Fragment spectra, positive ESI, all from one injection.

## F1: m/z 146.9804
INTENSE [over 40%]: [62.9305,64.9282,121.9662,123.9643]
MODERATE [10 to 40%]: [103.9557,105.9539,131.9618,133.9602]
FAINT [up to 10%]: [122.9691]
Reads as inorganic or metal-containing ion. It comes off at 12.1 min.

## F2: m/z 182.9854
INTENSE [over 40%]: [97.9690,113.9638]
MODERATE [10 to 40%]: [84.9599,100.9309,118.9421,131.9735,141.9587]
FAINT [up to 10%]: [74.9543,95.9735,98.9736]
Reads as inorganic or metal-containing ion. It comes off at 12.5 min.

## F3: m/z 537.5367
INTENSE [over 40%]: [282.2800 [C18H36NO+]]
MODERATE [10 to 40%]: [281.2948 [C18H37N2+],283.2827,299.3065 [C18H39N2O+]]
FAINT [up to 10%]: [300.3082]
[M+H]+ of C34H68N2O2; a weak lead is N-[2-(hexadecanoylamino)ethyl]hexadecanamide, CCCCCCCCCCCCCCCC(=O)NCCNC(=O)CCCCCCCCCCCCCCC or something close to it. It comes off at 11.6 min.
Candidates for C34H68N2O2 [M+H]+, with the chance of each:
N-[2-(hexadecanoylamino)ethyl]hexadecanamide, CCCCCCCCCCCCCCCC(=O)NCCNC(=O)CCCCCCCCCCCCCCC (0.68)
other (0.32)

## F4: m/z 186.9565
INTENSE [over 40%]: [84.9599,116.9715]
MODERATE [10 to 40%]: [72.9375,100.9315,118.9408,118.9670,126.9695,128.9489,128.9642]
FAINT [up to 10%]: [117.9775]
Reads as inorganic or metal-containing ion. It comes off at 12.4 min.

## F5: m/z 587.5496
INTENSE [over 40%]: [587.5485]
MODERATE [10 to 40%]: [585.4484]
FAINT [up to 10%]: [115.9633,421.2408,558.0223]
Reads as inorganic or metal-containing ion. A better scan would help confirm this. It comes off at 11.1 min.

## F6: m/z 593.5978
INTENSE [over 40%]: [310.3119 [C20H40NO+]]
MODERATE [10 to 40%]: [309.3265 [C20H41N2+],311.3133,327.3379 [C20H43N2O+]]
FAINT [up to 10%]: [328.3389,593.5980 [C38H77N2O2+ (precursor)]]
Likely CCCCCCCCCCCCCCCCCC(=O)NCCNC(=O)CCCCCCCCCCCCCCCCC or a close isomer (C38H76N2O2, [M+H]+). Class: Fatty Acyls. It comes off at 12.0 min.
Candidates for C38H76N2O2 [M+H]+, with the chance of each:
CCCCCCCCCCCCCCCCCC(=O)NCCNC(=O)CCCCCCCCCCCCCCCCC (0.75)
other (0.25)

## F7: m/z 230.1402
INTENSE [over 40%]: [124.0876 [C6H10N3+],230.1399 [C12H16N5+ (precursor)]]
MODERATE [10 to 40%]: [107.0616 [C6H7N2+],118.9674,119.9756,128.9624,148.0873 [C8H10N3+],149.0824 [C7H9N4+],189.1136 [C10H13N4+]]
FAINT [up to 10%]: [116.9510]
Best ion formula, uncertain: C12H16N5+. It comes off at 12.3 min.

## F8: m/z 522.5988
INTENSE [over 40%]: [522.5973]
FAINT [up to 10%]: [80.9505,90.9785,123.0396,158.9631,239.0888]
Reads as inorganic or metal-containing ion. It comes off at 11.8 min.

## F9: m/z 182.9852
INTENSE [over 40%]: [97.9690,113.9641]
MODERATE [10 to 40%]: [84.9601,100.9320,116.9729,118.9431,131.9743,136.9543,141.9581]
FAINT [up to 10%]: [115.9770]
Reads as inorganic or metal-containing ion. It comes off at 12.4 min.

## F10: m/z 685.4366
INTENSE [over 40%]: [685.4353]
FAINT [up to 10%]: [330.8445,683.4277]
Ion formula C42H63NaO4P+; adduct and structure open. Another ion of the same compound would help confirm this. It comes off at 11.3 min.

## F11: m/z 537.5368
INTENSE [over 40%]: [282.2797 [C18H36NO+]]
MODERATE [10 to 40%]: [281.2953 [C18H37N2+],283.2842,299.3077,318.7946,363.7903,381.8026,408.7877,426.8003]
FAINT [up to 10%]: [453.7825]
[M+H]+ of C34H68N2O2; a weak lead is N-[2-(hexadecanoylamino)ethyl]hexadecanamide, CCCCCCCCCCCCCCCC(=O)NCCNC(=O)CCCCCCCCCCCCCCC or something close to it. Class: Fatty Acyls. It comes off at 10.6 min.
Candidates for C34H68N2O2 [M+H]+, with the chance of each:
N-[2-(hexadecanoylamino)ethyl]hexadecanamide, CCCCCCCCCCCCCCCC(=O)NCCNC(=O)CCCCCCCCCCCCCCC (0.66)
other (0.34)

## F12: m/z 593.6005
INTENSE [over 40%]: [310.3111 [C20H40NO+]]
MODERATE [10 to 40%]: [309.3288,311.3126,327.3376 [C20H43N2O+]]
FAINT [up to 10%]: [282.2800 [C18H36NO+],312.3160,593.5938 [C38H77N2O2+ (precursor)]]
Likely CCCCCCCCCCCCCCCCCC(=O)NCCNC(=O)CCCCCCCCCCCCCCCCC or a close isomer (C38H76N2O2, [M+H]+). It comes off at 12.0 min.
Candidates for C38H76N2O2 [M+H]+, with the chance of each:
CCCCCCCCCCCCCCCCCC(=O)NCCNC(=O)CCCCCCCCCCCCCCCCC (0.75)
other (0.25)

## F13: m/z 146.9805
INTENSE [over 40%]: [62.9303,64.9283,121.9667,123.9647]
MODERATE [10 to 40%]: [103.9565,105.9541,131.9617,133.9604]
Reads as inorganic or metal-containing ion. It comes off at 12.1 min.

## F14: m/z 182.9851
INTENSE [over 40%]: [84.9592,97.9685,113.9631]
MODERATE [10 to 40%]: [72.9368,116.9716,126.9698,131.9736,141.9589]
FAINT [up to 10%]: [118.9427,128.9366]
Reads as inorganic or metal-containing ion. It comes off at 12.5 min.

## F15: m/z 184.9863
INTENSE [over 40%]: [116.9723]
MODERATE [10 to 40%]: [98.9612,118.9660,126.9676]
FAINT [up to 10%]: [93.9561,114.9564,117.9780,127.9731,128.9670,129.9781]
Reads as inorganic or metal-containing ion. It comes off at 11.6 min.

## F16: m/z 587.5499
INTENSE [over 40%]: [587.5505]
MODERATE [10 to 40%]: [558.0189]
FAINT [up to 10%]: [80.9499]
Reads as inorganic or metal-containing ion. A better scan would help confirm this. It comes off at 11.0 min.

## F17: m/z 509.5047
INTENSE [over 40%]: [254.2479 [C16H32NO+],282.2796 [C18H36NO+]]
MODERATE [10 to 40%]: [226.2169 [C14H28NO+],255.2517,271.2727,281.2932,283.2827,299.3060 [C18H39N2O+],310.3107 [C20H40NO+]]
FAINT [up to 10%]: [253.2612]
[M+H]+ of C32H64N2O2; a weak lead is N-[2-(tetradecanoylamino)ethyl]hexadecanamide, CCCCCCCCCCCCCCCC(=O)NCCNC(=O)CCCCCCCCCCCCC or something close to it. It comes off at 10.7 min.
Candidates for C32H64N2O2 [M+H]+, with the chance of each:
N-[2-(tetradecanoylamino)ethyl]hexadecanamide, CCCCCCCCCCCCCCCC(=O)NCCNC(=O)CCCCCCCCCCCCC (0.50)
other (0.50)

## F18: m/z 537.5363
INTENSE [over 40%]: [282.2799 [C18H36NO+]]
MODERATE [10 to 40%]: [281.2961 [C18H37N2+],283.2835,299.3066 [C18H39N2O+]]
FAINT [up to 10%]: [300.3091]
[M+H]+ of C34H68N2O2; a weak lead is N-[2-(hexadecanoylamino)ethyl]hexadecanamide, CCCCCCCCCCCCCCCC(=O)NCCNC(=O)CCCCCCCCCCCCCCC or something close to it. It comes off at 11.5 min.
Candidates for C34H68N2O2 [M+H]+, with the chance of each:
N-[2-(hexadecanoylamino)ethyl]hexadecanamide, CCCCCCCCCCCCCCCC(=O)NCCNC(=O)CCCCCCCCCCCCCCC (0.68)
other (0.32)

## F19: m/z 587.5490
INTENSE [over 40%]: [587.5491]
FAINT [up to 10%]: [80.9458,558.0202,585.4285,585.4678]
Reads as inorganic or metal-containing ion. A better scan would help confirm this. It comes off at 11.1 min.

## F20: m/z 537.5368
INTENSE [over 40%]: [282.2798 [C18H36NO+]]
MODERATE [10 to 40%]: [281.2966 [C18H37N2+],283.2839,299.3074 [C18H39N2O+]]
FAINT [up to 10%]: [300.3051,537.5368 [C34H69N2O2+ (precursor)]]
[M+H]+ of C34H68N2O2; a weak lead is N-[2-(hexadecanoylamino)ethyl]hexadecanamide, CCCCCCCCCCCCCCCC(=O)NCCNC(=O)CCCCCCCCCCCCCCC or something close to it. It comes off at 11.5 min.
Candidates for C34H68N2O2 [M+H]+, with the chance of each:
N-[2-(hexadecanoylamino)ethyl]hexadecanamide, CCCCCCCCCCCCCCCC(=O)NCCNC(=O)CCCCCCCCCCCCCCC (0.68)
other (0.32)

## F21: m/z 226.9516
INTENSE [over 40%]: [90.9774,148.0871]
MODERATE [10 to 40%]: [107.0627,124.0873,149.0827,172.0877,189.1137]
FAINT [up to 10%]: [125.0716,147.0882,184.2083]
Reads as inorganic or metal-containing ion. A better scan would help confirm this. It comes off at 12.2 min.

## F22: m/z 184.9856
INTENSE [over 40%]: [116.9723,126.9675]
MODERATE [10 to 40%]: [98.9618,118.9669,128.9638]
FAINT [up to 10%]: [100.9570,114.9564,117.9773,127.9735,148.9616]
Reads as inorganic or metal-containing ion. It comes off at 12.2 min.

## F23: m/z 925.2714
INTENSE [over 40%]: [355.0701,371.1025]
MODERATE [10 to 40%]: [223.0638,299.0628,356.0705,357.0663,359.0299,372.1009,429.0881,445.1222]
Reads as siloxane background ion. It comes off at 10.9 min.

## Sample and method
Organism: Acinonyx jubatus
Mass spectrometer: maXis
Preparation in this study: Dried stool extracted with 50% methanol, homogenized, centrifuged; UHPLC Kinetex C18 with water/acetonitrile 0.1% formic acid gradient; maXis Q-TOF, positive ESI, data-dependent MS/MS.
Treatment: pre-transition diet
Material: feces
Health: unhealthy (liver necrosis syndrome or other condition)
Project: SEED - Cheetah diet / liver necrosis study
